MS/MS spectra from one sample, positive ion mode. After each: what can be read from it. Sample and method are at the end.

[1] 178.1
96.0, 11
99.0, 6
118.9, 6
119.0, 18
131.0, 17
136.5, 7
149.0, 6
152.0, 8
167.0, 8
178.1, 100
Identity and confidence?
Tentative composition C11H16NO+. A better scan would help confirm this. Elutes at 2.4 min.

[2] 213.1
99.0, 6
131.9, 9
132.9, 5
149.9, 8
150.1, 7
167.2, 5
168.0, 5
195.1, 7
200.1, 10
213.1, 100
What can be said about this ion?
Tentative composition C10H22NaO3+. This ion alone may not settle the call. Elutes at 3.9 min.

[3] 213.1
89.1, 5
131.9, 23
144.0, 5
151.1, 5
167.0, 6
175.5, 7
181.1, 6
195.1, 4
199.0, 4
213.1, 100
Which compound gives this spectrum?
Composition C10H22NaO3+; not identified further. This ion alone may not settle the call. Elutes at 3.9 min.

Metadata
MS platform: maXis
Study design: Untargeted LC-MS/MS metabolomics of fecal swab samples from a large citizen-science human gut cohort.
Run type: blank
Data set: AmericanGut3K dataset
Tags: Fecal
